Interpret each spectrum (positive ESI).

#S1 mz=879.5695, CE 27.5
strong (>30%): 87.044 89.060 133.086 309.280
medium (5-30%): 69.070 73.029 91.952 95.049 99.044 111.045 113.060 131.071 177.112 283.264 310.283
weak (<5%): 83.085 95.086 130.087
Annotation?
By mass alone: 89.060 C4H9O2+, 87.044 C4H7O2+, 73.029 C3H5O2+, 69.070 C5H9+. Commonly read as 89.060 (polyethylene glycol unit), though other structures fit. Eluted at 3.2 min.

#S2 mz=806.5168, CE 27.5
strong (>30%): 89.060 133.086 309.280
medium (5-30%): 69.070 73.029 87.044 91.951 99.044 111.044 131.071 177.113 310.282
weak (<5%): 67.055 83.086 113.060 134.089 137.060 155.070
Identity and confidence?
By mass alone: 89.060 C4H9O2+, 87.044 C4H7O2+, 73.029 C3H5O2+, 69.070 C5H9+. Commonly read as 89.060 (polyethylene glycol unit), though other structures fit. Eluted at 3.2 min.

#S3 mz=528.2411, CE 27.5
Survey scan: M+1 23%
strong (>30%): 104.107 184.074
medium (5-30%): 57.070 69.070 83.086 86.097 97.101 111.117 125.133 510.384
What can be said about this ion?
By mass alone: 125.133 C9H17+, 111.117 C8H15+, 104.107 C5H14NO+, 97.101 C7H13+, 86.097 C5H12N+, 83.086 C6H11+, 69.070 C5H9+, 57.070 C4H9+. Commonly read as 104.107 (choline), though other structures fit. Ranked ion formulas (unconfirmed): C23H39NNaO11+, score 0.15. Eluted at 3.2 min.

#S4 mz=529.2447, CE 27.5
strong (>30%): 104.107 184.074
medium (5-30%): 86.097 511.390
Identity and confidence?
By mass alone: 104.107 C5H14NO+, 86.097 C5H12N+. Commonly read as 104.107 (choline), though other structures fit. The spectrum may be mixed. Eluted at 3.2 min.

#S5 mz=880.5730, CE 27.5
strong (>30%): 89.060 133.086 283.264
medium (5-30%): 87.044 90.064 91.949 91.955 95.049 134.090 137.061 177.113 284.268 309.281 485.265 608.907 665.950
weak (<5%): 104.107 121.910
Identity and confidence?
By mass alone: 89.060 C4H9O2+, 87.044 C4H7O2+. Commonly read as 89.060 (polyethylene glycol unit), though other structures fit. Eluted at 3.3 min.

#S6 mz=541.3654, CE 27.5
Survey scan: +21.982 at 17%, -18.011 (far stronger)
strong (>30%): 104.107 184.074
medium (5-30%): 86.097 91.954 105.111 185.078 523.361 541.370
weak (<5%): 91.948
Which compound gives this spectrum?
Tentatively CCCCCCCCCCCCCCCCCC(=O)OCC(COP(=O)([O-])OCC[N+](C)(C)C)OO or a related isomer (C26H54NO8P, [M+H]+). What was isolated is the M+1 isotope of that ion. Eluted at 3.5 min.

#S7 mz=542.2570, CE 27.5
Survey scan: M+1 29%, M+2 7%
strong (>30%): 57.070 [C4H9+] 69.070 [C5H9+] 83.086 [C6H11+] 97.102 [C7H13+] 111.117 [C8H15+] 125.133 [C9H17+]
medium (5-30%): 55.055 [C4H7+] 71.086 [C5H11+] 81.070 [C6H9+] 85.101 [C6H13+] 95.050 [C6H7O+] 95.086 [C7H11+] 104.107 139.148 [C10H19+] 146.982 153.164 [C11H21+] 209.226 [C15H29+] 483.250 [C25H41NO4S2+•]
Which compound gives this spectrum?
Ion C27H44NO6S2+, likely [M+NH4]+ of C27H40O6S2; structure open. This ion alone may not settle the call. Eluted at 3.5 min.

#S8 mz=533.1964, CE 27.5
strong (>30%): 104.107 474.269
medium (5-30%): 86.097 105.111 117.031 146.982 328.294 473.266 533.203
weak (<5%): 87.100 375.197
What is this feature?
By mass alone: 104.107 C5H14NO+, 86.097 C5H12N+. Commonly read as 104.107 (choline), 86.097 (leucine or isoleucine immonium), though other structures fit. The spectrum may be mixed. Eluted at 3.6 min.

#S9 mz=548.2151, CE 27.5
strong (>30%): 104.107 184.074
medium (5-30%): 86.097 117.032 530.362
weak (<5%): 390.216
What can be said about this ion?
By mass alone: 104.107 C5H14NO+, 86.097 C5H12N+. Commonly read as 104.107 (choline), though other structures fit. The spectrum may be mixed. Eluted at 3.6 min.

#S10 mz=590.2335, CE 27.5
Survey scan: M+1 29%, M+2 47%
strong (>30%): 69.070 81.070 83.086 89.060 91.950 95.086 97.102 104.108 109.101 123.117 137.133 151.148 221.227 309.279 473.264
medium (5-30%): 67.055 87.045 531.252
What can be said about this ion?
By mass alone: 151.148 C11H19+, 137.133 C10H17+, 123.117 C9H15+, 109.101 C8H13+, 104.108 C5H14NO+, 97.102 C7H13+, 95.086 C7H11+, 89.060 C4H9O2+, 87.045 C4H7O2+, 83.086 C6H11+, 81.070 C6H9+, 69.070 C5H9+, 67.055 C5H7+. Commonly read as 104.108 (choline), 89.060 (polyethylene glycol unit), though other structures fit. Eluted at 3.7 min.

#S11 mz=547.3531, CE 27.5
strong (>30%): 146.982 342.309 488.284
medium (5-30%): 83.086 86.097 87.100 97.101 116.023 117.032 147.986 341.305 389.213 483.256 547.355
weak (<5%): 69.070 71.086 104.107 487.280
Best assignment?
Probably LPC 18:0, C26H54NO7P, as [M+Na]+. What was isolated is the M+1 isotope of that ion. The spectrum may be mixed. Eluted at 3.8 min.

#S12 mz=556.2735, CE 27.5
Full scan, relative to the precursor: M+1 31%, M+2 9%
strong (>30%): 57.070 [C4H9+] 69.070 [C5H9+] 71.086 [C5H11+] 83.086 [C6H11+] 97.101 [C7H13+] 111.117 [C8H15+] 125.133 [C9H17+]
medium (5-30%): 55.055 [C4H7+] 81.070 [C6H9+] 85.101 [C6H13+] 95.049 [C6H7O+] 95.086 [C7H11+] 104.107 139.148 [C10H19+] 153.164 [C11H21+] 167.180 [C12H23+] 223.242 [C16H31+]
weak (<5%): 91.951
What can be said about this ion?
Best ion formula, uncertain: C28H46NO6S2+. This ion alone may not settle the call. Eluted at 3.8 min.

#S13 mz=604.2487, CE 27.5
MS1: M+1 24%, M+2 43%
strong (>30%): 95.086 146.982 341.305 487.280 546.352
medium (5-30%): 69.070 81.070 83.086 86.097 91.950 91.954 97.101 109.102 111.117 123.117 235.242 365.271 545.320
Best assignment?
By mass alone: 123.117 C9H15+, 111.117 C8H15+, 109.102 C8H13+, 97.101 C7H13+, 95.086 C7H11+, 86.097 C5H12N+, 83.086 C6H11+, 81.070 C6H9+, 69.070 C5H9+. Commonly read as 86.097 (leucine or isoleucine immonium), though other structures fit. Eluted at 3.8 min.

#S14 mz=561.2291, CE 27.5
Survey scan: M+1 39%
strong (>30%): 117.031 [C6H6NaO+] 403.229 561.235 [C28H42NaO6S2+ precursor]
medium (5-30%): 91.949 91.954 116.024 [C6H5NaO+•] 180.994 [C6H6NaO3S+] 339.268 497.268 [C28H42NaO4S+ (O2S lost)]
weak (<5%): 91.012 116.858 174.180 263.232
What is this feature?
Ion C28H42NaO6S2+, likely [M+Na]+ of C28H42O6S2; structure open. Eluted at 3.9 min.
Candidates for C28H42O6S2 [M+Na]+, with the chance of each: CCCCCCCCCCCCCCCC(S(=O)(=O)Oc1ccccc1)S(=O)(=O)Oc1ccccc1 (in silico) (18%) | not listed (82%)

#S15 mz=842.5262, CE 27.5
strong (>30%): 89.060 [C4H9O2+] 91.952 133.086 [C6H13O3+] 311.295 [C20H39O2+]
medium (5-30%): 87.044 [C4H7O2+] 90.071 309.279 [C20H37O2+]
Identity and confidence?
Best ion formula, uncertain: C37H80NO19+. Eluted at 3.9 min.

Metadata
Sample origin: Mus musculus
Mass spectrometer: Thermo Q Exactive Orbitrap
Study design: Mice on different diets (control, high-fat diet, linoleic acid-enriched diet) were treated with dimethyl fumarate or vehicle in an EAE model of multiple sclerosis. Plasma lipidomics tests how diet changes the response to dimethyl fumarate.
This injection: treatment: vehicle; material: blood plasma; medium: control diet; diet: ctrl; sample source: Plasma
Study: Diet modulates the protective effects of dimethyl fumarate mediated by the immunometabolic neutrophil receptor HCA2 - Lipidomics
